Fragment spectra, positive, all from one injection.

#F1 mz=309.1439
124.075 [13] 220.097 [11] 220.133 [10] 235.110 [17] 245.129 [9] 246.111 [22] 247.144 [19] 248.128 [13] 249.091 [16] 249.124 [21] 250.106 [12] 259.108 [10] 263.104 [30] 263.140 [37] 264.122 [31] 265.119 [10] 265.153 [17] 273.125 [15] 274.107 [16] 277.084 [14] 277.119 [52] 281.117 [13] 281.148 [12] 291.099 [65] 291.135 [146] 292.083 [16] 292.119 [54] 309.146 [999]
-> Precursor loses H2O + NH3 to 274.107, CO2 to 265.153, CH3NO to 264.122. Low-mass fragments fit 124.075 C7H10NO+. No formula scored well. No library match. It comes off at 156 s.

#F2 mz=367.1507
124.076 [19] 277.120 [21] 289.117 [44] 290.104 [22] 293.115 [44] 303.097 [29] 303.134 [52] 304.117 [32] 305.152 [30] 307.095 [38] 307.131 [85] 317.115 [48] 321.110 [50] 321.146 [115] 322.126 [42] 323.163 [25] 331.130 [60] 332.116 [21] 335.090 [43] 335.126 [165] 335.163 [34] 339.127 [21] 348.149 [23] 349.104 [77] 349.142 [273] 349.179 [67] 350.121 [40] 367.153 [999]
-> Precursor loses 2 H2O to 331.130, CH2O2 + H2O to 303.134. Low-mass fragments fit 124.076 C7H10NO+. No formula scored well. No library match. It comes off at 157 s.

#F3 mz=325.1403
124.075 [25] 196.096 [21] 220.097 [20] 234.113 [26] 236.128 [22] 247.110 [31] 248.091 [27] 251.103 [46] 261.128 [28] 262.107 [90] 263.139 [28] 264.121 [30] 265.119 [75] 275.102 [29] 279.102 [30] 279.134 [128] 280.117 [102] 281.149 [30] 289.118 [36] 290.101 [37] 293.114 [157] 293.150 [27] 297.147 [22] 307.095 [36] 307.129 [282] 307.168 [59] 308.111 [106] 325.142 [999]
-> Precursor loses H2O to 307.129, CH4O to 293.114, CH2O2 to 279.134, C2H4O2 to 265.119. Low-mass fragments fit 124.075 C7H10NO+. Tentative formulas, best first: C18H22NaO4+ 0.11. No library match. It comes off at 168 s.

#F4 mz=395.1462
152.070 [39] 289.115 [46] 303.098 [51] [C18H16NaO3+ (loss of C3H8O3)] 303.133 [39] 305.149 [38] [C19H22NaO2+ (loss of C2H2O4)] 317.113 [108] [C19H18NaO3+ (loss of C2H6O3)] 321.110 [96] 331.128 [111] [C20H20NaO3+ (loss of CH2O2 + H2O)] 333.145 [77] [C20H22NaO3+ (loss of CH2O3)] 334.129 [36] 335.126 [162] [C21H19O4+ (loss of H5NaO2)] 335.163 [41] 345.109 [86] 349.141 [191] [C20H22NaO4+ (loss of CH2O2)] 349.178 [46] 350.127 [63] 351.154 [46] 351.193 [38] 359.121 [81] 359.160 [49] 360.106 [48] 363.121 [272] 363.158 [85] 377.136 [426] [C21H22NaO5+ (loss of H2O)] 377.174 [197] 378.113 [64] 378.159 [42] 395.143 [999] [precursor]
-> Tentative composition C21H24NaO6+. This scan alone may not settle the call. It comes off at 169 s.

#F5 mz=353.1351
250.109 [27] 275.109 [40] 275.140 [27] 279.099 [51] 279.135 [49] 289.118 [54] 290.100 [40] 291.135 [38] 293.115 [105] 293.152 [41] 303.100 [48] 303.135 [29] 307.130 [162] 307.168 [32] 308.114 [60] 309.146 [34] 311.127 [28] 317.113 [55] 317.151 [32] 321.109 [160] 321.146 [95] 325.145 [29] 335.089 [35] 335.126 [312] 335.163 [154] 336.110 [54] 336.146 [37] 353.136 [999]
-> Precursor loses CH4O to 321.109, CH3NO to 308.114, CH2O2 to 307.130, C2H4O2 to 293.115. No formula scored well. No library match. It comes off at 162 s.

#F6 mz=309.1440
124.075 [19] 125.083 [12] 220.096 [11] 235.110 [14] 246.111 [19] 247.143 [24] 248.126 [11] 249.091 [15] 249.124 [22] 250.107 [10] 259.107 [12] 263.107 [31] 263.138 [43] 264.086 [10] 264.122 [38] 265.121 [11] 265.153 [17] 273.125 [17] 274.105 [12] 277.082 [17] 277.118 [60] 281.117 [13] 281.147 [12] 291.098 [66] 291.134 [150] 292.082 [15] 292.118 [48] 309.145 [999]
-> Precursor loses NH3 to 292.118, H2O to 291.134, CH4O to 277.118, CH2O2 to 263.138. Low-mass fragments fit 124.075 C7H10NO+. No formula scored well. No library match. It comes off at 159 s.

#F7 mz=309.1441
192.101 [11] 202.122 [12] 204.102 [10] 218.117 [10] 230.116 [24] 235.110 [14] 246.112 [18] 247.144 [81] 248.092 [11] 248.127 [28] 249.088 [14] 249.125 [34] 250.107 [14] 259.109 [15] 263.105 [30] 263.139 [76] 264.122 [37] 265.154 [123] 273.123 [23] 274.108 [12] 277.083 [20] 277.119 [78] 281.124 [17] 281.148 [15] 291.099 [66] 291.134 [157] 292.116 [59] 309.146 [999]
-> Precursor loses NH3 to 292.116, CH4O to 277.119, CO2 to 265.154, CH2O2 to 263.139. No formula scored well. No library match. It comes off at 170 s.

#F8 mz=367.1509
260.127 [19] 277.157 [20] 279.134 [21] [C17H20NaO2+ (loss of C3H4O3)] 289.117 [46] 290.103 [24] 293.114 [43] [C17H18NaO3+ (loss of C3H6O2)] 303.136 [38] 304.119 [33] 305.148 [43] 306.134 [25] 307.093 [27] [C17H16NaO4+ (loss of C3H8O)] 307.129 [74] [C18H20NaO3+ (loss of C2H4O2)] 317.114 [58] 321.109 [33] [C18H18NaO4+ (loss of C2H6O)] 321.144 [81] [C19H22NaO3+ (loss of CH2O2)] 322.125 [32] 323.161 [26] [C19H24NaO3+ (loss of CO2)] 331.129 [51] 332.114 [20] 335.088 [25] 335.124 [136] [C19H20NaO4+ (loss of CH4O)] 335.161 [34] 348.149 [34] 349.100 [44] 349.140 [275] [C20H22NaO4+ (loss of H2O)] 349.178 [77] 350.121 [33] 367.150 [999] [precursor]
-> Tentative composition C20H24NaO5+. This scan alone may not settle the call. It comes off at 171 s.

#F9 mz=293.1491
124.075 [12] [C7H10NO+] 136.075 [8] [C8H10NO+] 201.090 [7] [C13H13O2+ (loss of C2H8N2O2)] 219.115 [10] 230.117 [7] [C14H16NO2+ (loss of CH5NO2)] 232.096 [7] [C13H14NO3+ (loss of C2H7NO)] 233.092 [12] [C12H13N2O3+ (loss of C3H8O)] 233.132 [13] 234.112 [9] [C13H16NO3+ (loss of C2H5NO)] 247.106 [22] [C13H15N2O3+ (loss of C2H6O)] 247.146 [15] 248.091 [10] [C13H14NO4+ (loss of C2H7N)] 248.127 [23] [C14H18NO3+ (loss of CH3NO)] 249.087 [8] 249.126 [11] 249.159 [10] [C14H21N2O2+ (loss of CO2)] 251.102 [10] [C12H15N2O4+ (loss of C3H6)] 258.112 [10] [C15H16NO3+ (loss of H2O + NH3)] 261.087 [21] 261.123 [40] [C14H17N2O3+ (loss of CH4O)] 265.085 [8] 265.121 [23] 265.154 [10] [C14H21N2O3+ (loss of CO)] 275.102 [43] 275.139 [68] [C15H19N2O3+ (loss of H2O)] 276.085 [14] 276.122 [31] [C15H18NO4+ (loss of NH3)] 293.149 [999] [precursor]
-> Ion C15H21N2O4+, likely [M+H]+ of C15H20N2O4; structure open. It comes off at 174 s.
Ranked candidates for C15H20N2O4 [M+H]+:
Bripiodionen, CC(C)C1OC(=C2C(=O)C(CC(N)=O)N=C2O)C=CC1C: 0.11
Epiderstatin, CC1CC(C)C(O)=NC1=CC(=O)CC1CC(=O)N=C(O)C1: 0.09
not listed: 0.80

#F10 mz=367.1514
275.102 [21] 289.117 [54] 293.115 [42] [C19H17O3+ (loss of CH7NaO2)] 303.132 [41] 304.116 [33] 305.150 [33] [C19H22NaO2+ (loss of CH2O3)] 307.092 [30] [C17H16NaO4+ (loss of C3H8O)] 307.128 [96] [C18H20NaO3+ (loss of C2H4O2)] 317.079 [24] 317.113 [63] 321.108 [37] [C18H18NaO4+ (loss of C2H6O)] 321.144 [86] [C19H22NaO3+ (loss of CH2O2)] 322.128 [41] 331.128 [57] 332.114 [25] 335.086 [41] 335.123 [183] [C19H20NaO4+ (loss of CH4O)] 335.161 [40] 339.124 [24] 349.101 [50] 349.140 [300] [C20H22NaO4+ (loss of H2O)] 349.178 [62] 350.120 [50] 367.150 [999] [precursor]
-> Tentative composition C20H24NaO5+. This scan alone may not settle the call. It comes off at 169 s.

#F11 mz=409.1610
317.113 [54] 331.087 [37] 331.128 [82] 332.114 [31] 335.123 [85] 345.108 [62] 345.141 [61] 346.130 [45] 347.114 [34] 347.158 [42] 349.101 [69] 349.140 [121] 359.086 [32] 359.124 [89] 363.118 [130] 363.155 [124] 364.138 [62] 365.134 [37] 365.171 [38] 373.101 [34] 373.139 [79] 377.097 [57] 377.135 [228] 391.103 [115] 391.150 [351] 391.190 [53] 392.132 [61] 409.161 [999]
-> Precursor loses H2O to 391.150, CH4O to 377.135, CH2O2 to 363.155, C2H6O to 363.118. No formula scored well. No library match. It comes off at 163 s.

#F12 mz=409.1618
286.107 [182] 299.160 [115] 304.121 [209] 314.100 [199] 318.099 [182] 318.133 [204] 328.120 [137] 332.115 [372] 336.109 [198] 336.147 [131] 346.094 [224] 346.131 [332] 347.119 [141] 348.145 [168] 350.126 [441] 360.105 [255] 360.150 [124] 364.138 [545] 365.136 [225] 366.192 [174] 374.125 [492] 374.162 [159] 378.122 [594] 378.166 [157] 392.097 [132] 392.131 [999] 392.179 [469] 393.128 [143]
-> Precursor loses H2O + NH3 to 374.125, C3H9NO2 to 318.099. No formula scored well. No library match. It comes off at 166 s.

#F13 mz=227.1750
100.112 [650] [C6H14N+] 117.138 [15] 209.164 [415] [C12H21N2O+ (loss of H2O)] 227.175 [999] [precursor]
-> Tentatively 1,8-diazacyclotetradecane-2,7-dione, O=C1CCCCC(=O)NCCCCCCN1 (C12H22N2O2, [M+H]+). It comes off at 162 s.
Ranked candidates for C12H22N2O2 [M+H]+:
1,8-diazacyclotetradecane-2,7-dione, O=C1CCCCC(=O)NCCCCCCN1: 0.64
not listed: 0.36

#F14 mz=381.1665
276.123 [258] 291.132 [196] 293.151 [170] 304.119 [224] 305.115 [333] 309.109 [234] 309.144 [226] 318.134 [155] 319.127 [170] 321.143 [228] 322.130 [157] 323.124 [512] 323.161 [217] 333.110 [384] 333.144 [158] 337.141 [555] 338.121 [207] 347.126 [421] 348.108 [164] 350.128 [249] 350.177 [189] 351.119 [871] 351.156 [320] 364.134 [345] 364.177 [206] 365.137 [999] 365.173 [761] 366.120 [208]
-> Tentative composition C19H21N6O3+. It comes off at 175 s.

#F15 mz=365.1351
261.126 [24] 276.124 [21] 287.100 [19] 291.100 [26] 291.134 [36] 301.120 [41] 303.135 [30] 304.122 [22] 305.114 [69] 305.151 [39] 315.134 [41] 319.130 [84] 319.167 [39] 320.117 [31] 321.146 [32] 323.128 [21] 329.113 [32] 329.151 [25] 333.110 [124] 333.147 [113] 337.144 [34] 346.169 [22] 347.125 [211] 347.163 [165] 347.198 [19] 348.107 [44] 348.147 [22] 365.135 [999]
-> Tentative composition C20H22NaO5+. It comes off at 168 s.

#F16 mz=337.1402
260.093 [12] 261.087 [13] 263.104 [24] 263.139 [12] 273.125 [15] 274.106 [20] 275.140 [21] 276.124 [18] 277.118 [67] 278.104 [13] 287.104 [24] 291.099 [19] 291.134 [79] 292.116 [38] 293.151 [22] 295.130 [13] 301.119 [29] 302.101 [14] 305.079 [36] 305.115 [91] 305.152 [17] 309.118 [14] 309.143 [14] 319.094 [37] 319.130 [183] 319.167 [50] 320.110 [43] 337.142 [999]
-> Precursor loses 2 H2O to 301.119, CO2 to 293.151, CH2O2 to 291.134, C2H4O2 to 277.118. No formula scored well. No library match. It comes off at 162 s.

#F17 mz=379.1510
281.191 [23] 319.128 [49] [C19H20NaO3+ (loss of C2H4O2)] 329.112 [25] 333.145 [50] [C20H22NaO3+ (loss of CH2O2)] 335.160 [28] [C20H24NaO3+ (loss of CO2)] 347.124 [55] [C20H20NaO4+ (loss of CH4O)] 347.161 [30] 360.148 [36] 361.099 [36] 361.140 [118] [C21H22NaO4+ (loss of H2O)] 361.176 [69] 379.149 [999] [precursor]
-> Ion C21H24NaO5+, likely [M+Na]+ of C21H24O5; structure open. It comes off at 174 s.

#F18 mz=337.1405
230.116 [17] 231.101 [15] 232.097 [14] 246.111 [17] 248.126 [16] 259.112 [21] 263.103 [25] [C13H20KO3+ (loss of C3H6O2)] 273.123 [25] 274.105 [19] 275.140 [18] [C15H24KO2+ (loss of CH2O3)] 276.122 [17] 277.118 [72] [C14H22KO3+ (loss of C2H4O2)] 287.101 [17] 291.099 [23] [C14H20KO4+ (loss of C2H6O)] 291.135 [78] [C15H24KO3+ (loss of CH2O2)] 292.120 [35] 293.149 [27] [C15H26KO3+ (loss of CO2)] 301.118 [30] [C16H22KO3+ (loss of 2 H2O)] 305.079 [17] 305.114 [112] [C15H22KO4+ (loss of CH4O)] 305.151 [24] 309.113 [16] 309.147 [26] 319.093 [24] 319.130 [210] [C16H24KO4+ (loss of H2O)] 319.167 [61] 320.111 [50] 337.141 [999] [precursor]
-> Tentative composition C16H26KO5+. This ion alone may not settle the call. It comes off at 173 s.

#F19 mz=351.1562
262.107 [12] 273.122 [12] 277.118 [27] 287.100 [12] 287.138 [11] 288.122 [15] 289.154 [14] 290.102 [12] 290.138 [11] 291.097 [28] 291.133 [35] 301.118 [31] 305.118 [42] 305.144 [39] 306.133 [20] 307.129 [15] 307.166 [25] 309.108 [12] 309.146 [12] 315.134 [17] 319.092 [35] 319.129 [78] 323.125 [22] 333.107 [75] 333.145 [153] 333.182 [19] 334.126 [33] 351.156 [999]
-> Precursor loses H2O to 333.145, C2H4 to 323.125, CH4O to 319.129, CO2 to 307.166. No formula scored well. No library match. It comes off at 166 s.

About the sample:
Source given for the study: environmental samples
MS platform: Q Exactive
Setting: Station M, Pacific, deep water (>500 m)
Material: deep seawater dissolved organic matter
Dataset: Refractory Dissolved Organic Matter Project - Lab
Keywords: dissolved organic matter
